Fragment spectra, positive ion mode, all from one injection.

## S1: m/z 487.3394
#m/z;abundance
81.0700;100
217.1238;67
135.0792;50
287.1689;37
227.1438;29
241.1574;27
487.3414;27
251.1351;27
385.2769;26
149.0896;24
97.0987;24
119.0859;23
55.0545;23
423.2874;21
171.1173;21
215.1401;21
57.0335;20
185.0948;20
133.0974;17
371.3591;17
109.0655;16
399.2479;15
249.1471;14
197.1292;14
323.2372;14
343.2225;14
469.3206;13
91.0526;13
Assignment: Tentative composition C30H47O5+. tR 9.7 min.

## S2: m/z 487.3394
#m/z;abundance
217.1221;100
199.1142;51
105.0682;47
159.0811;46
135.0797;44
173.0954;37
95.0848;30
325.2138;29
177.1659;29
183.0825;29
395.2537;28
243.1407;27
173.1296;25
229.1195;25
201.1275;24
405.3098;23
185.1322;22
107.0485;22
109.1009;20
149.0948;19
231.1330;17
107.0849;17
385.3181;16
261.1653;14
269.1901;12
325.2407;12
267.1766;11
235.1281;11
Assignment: Ion formula C30H47O5+; adduct and structure open. tR 9.7 min.

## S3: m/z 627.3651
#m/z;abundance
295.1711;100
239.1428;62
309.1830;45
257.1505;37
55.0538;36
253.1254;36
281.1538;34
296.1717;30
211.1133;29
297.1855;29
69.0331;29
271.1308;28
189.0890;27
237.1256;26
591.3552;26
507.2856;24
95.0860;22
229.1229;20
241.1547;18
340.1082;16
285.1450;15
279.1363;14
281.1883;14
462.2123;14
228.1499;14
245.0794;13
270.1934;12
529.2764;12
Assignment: Fragments with one fitting formula: 95.0860 C7H11+, 55.0538 C4H7+. tR 9.8 min.

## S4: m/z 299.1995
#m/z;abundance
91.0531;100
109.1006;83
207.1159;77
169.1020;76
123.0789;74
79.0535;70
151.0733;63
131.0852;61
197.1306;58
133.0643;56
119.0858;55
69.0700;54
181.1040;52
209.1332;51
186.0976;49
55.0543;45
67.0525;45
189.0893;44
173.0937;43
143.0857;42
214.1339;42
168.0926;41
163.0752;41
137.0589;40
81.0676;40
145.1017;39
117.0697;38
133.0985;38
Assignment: Ion formula C20H27O2+; adduct and structure open. tR 9.7 min.
Peak formulas, by exact mass: m/z 209.1332 C16H17+ loss of C4H10O2; m/z 169.1020 C13H13+ loss of C7H14O2; m/z 168.0926 C13H12+•; m/z 163.0752 C10H11O2+ loss of C10H16; m/z 145.1017 C11H13+ loss of C9H14O2; m/z 143.0857 C11H11+ loss of C9H16O2; m/z 137.0589 C8H9O2+ loss of C12H18; m/z 133.0643 C9H9O+ loss of C11H18O; m/z 131.0852 C10H11+ loss of C10H16O2; m/z 119.0858 C9H11+ loss of C11H16O2; m/z 117.0697 C9H9+ loss of C11H18O2; m/z 109.1006 C8H13+ loss of C12H14O2; m/z 79.0535 C6H7+; m/z 69.0700 C5H9+; m/z 55.0543 C4H7+

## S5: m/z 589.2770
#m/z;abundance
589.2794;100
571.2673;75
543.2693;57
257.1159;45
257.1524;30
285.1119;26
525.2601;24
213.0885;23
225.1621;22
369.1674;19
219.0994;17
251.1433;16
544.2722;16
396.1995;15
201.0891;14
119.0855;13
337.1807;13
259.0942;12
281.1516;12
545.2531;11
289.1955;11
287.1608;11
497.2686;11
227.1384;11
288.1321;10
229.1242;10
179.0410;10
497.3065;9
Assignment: Tentative composition C35H41O8+. This scan alone may not settle the call. tR 9.7 min.

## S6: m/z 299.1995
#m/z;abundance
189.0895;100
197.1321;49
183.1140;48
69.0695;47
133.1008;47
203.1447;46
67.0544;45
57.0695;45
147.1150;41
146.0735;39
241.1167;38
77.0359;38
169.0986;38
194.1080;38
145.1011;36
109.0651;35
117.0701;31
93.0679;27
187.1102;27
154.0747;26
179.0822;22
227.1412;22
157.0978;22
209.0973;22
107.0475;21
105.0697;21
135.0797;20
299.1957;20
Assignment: Tentative composition C20H27O2+. tR 9.7 min.

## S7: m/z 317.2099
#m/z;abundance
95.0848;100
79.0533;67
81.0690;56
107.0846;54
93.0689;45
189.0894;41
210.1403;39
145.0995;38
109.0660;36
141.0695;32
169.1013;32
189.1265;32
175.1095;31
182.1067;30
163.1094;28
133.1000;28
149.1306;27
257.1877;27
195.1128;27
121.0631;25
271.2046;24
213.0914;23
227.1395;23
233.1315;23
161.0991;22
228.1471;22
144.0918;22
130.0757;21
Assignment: Ion formula C20H29O3+; adduct and structure open. tR 9.6 min.

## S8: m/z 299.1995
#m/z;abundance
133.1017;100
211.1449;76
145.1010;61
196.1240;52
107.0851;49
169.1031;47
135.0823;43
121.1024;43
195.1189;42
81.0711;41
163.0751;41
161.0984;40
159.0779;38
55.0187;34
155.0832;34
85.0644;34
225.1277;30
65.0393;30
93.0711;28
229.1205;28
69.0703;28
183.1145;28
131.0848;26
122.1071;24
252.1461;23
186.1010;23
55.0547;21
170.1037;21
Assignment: Ion formula C20H27O2+; adduct and structure open. tR 9.7 min.

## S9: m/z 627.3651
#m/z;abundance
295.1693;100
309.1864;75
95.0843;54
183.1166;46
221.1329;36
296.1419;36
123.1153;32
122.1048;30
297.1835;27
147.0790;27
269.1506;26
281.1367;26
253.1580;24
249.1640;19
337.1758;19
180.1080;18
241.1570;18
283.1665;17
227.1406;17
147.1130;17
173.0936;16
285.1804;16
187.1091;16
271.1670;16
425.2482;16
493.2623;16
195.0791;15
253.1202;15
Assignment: Fragments with one fitting formula: 147.1130 C6H15N2O2+. tR 9.8 min.

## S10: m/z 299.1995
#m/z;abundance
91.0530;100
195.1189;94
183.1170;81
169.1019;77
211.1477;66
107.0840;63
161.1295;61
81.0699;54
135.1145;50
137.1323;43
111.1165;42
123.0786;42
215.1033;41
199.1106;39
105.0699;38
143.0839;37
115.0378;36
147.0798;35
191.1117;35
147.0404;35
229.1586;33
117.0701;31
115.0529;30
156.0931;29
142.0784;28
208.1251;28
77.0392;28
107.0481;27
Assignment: Tentative composition C20H27O2+. tR 9.7 min.

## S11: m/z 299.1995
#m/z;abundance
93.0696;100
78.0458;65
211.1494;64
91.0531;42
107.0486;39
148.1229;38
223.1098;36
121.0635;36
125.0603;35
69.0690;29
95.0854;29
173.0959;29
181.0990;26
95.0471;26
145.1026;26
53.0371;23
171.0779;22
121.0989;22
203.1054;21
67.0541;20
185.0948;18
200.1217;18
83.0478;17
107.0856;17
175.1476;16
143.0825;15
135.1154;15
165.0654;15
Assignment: Ion formula C20H27O2+; adduct and structure open. tR 9.8 min.

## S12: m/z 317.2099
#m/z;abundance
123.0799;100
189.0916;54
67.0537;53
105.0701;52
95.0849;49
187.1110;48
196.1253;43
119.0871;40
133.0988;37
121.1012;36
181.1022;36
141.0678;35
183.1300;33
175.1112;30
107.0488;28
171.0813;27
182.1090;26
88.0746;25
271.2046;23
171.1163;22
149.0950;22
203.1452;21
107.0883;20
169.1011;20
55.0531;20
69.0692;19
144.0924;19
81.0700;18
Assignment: C20H29O3+; most likely C20H28O3 as [M+H]+. No structure assigned. tR 9.7 min.
Peak formulas, by exact mass: m/z 271.2046 C19H27O+ loss of CH2O2; m/z 196.1253 C15H16+•; m/z 189.0916 C12H13O2+ loss of C8H16O; m/z 187.1110 C13H15O+ loss of C7H14O2; m/z 182.1090 C14H14+•; m/z 175.1112 C12H15O+ loss of C8H14O2; m/z 171.1163 C13H15+ loss of C7H14O3; m/z 171.0813 C12H11O+ loss of C8H18O2; m/z 169.1011 C13H13+ loss of C7H16O3; m/z 144.0924 C11H12+•; m/z 123.0799 C8H11O+ loss of C12H18O2; m/z 121.1012 C9H13+ loss of C11H16O3; m/z 107.0488 C7H7O+; m/z 105.0701 C8H9+; m/z 95.0849 C7H11+; m/z 81.0700 C6H9+; m/z 69.0692 C5H9+; m/z 67.0537 C5H7+
Possible structures for C20H28O3 [M+H]+ (probability): 0.16 5,6-epoxyretinoate, CC(C=CC12OC1(C)CCCC2(C)C)=CC=CC(C)=CC(=O)O; 0.05 Hardwickic acid, CC1CCC2(C)C(C(=O)O)=CCCC2C1(C)CCc1ccoc1; 0.03 Spongia-13(16),14-dien-19-oic acid, CC1(C(=O)O)CCCC2(C)C1CCC1(C)c3cocc3CCC12; 0.76 none of these

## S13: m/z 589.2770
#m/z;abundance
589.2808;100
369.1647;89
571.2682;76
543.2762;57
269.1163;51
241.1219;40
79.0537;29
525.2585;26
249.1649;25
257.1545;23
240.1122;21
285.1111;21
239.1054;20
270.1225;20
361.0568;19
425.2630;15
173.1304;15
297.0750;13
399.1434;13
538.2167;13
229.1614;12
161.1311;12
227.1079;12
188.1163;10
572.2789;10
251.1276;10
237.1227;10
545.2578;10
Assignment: Tentative composition C35H41O8+. This scan alone may not settle the call. tR 9.7 min.
Peak formulas, by exact mass: m/z 589.2808 C35H41O8+ (precursor); m/z 572.2789 C35H40O7+•; m/z 571.2682 C35H39O7+ loss of H2O; m/z 543.2762 C34H39O6+ loss of CH2O2; m/z 399.1434 C22H23O7+ loss of C13H18O; m/z 297.0750 C17H13O5+; m/z 285.1111 C17H17O4+; m/z 269.1163 C17H17O3+; m/z 257.1545 C17H21O2+; m/z 251.1276 C14H19O4+; m/z 249.1649 C19H21+; m/z 241.1219 C16H17O2+; m/z 79.0537 C6H7+

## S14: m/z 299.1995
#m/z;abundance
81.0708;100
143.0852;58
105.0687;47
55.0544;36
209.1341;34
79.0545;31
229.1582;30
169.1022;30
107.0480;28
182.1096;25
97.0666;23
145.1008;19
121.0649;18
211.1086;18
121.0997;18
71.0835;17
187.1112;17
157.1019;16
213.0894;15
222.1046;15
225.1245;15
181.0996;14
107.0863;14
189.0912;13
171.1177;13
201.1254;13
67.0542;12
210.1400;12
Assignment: Tentative composition C20H27O2+. tR 9.7 min.
Peak formulas, by exact mass: m/z 229.1582 C16H21O+ loss of C4H6O; m/z 189.0912 C12H13O2+ loss of C8H14; m/z 187.1112 C13H15O+ loss of C7H12O; m/z 182.1096 C14H14+•; m/z 171.1177 C13H15+ loss of C7H12O2; m/z 169.1022 C13H13+ loss of C7H14O2; m/z 157.1019 C12H13+ loss of C8H14O2; m/z 145.1008 C11H13+ loss of C9H14O2; m/z 143.0852 C11H11+ loss of C9H16O2; m/z 121.0649 C8H9O+ loss of C12H18O; m/z 107.0863 C8H11+ loss of C12H16O2; m/z 81.0708 C6H9+; m/z 79.0545 C6H7+; m/z 67.0542 C5H7+; m/z 55.0544 C4H7+

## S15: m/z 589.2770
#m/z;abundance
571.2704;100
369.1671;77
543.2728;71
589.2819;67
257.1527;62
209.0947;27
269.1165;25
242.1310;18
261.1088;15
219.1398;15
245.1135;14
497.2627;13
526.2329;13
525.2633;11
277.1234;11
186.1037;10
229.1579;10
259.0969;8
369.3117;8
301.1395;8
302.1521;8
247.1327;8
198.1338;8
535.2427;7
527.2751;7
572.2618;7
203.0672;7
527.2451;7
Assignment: Tentative composition C35H41O8+. This scan alone may not settle the call. tR 9.6 min.
Peak formulas, by exact mass: m/z 589.2819 C35H41O8+ (precursor); m/z 571.2704 C35H39O7+ loss of H2O; m/z 543.2728 C34H39O6+ loss of CH2O2; m/z 527.2451 C33H35O6+ loss of C2H6O2; m/z 526.2329 C33H34O6+•; m/z 525.2633 C34H37O5+ loss of CH2O2 + H2O; m/z 277.1234 C19H17O2+; m/z 269.1165 C17H17O3+; m/z 259.0969 C15H15O4+; m/z 257.1527 C17H21O2+; m/z 247.1327 C15H19O3+; m/z 242.1310 C16H18O2+•; m/z 229.1579 C16H21O+

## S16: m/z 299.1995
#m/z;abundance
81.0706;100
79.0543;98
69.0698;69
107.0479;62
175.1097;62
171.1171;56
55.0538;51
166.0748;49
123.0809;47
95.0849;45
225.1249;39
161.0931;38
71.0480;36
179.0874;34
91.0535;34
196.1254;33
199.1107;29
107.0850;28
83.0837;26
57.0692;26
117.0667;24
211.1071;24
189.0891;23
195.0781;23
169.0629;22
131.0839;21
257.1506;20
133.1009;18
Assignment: Ion formula C20H27O2+; adduct and structure open. tR 9.7 min.

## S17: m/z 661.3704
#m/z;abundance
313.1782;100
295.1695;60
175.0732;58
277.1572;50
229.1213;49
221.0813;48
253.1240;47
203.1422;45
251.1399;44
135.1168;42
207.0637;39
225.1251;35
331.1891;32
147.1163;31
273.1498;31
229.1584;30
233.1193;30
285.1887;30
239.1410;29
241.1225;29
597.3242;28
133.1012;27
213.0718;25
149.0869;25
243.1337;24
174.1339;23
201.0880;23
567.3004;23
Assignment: Fragments with one fitting formula: 147.1163 C11H15+, 135.1168 C10H15+, 133.1012 C10H13+. tR 9.7 min.

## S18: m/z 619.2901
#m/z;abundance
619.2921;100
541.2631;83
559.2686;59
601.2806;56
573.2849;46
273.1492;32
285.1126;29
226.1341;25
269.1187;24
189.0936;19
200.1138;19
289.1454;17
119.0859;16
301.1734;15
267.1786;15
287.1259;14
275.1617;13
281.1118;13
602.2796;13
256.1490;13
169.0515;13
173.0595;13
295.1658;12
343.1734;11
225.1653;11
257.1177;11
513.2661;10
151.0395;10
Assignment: Neutral losses: H2O to 601.2806. Fragments with one fitting formula: 119.0859 C9H11+. tR 9.7 min.

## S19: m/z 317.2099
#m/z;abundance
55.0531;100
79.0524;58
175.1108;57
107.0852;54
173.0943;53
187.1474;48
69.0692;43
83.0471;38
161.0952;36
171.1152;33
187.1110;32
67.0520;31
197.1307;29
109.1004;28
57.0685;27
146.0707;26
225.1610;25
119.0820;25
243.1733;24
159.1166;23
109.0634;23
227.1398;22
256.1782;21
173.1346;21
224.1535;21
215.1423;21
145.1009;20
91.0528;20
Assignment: C20H29O3+; most likely C20H28O3 as [M+H]+. No structure assigned. tR 9.8 min.

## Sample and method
Sample origin: Sandwithia guyanensis
Acquired on: 6520 Quadrupole Time-of-Flight LC/MS
Preparation in this study: Bark extract fractionated chromatographically; fractions analysed by LC-MS/MS in positive mode on an Agilent 6520 QTOF.
Run details: material: bark; fraction: F13
Title: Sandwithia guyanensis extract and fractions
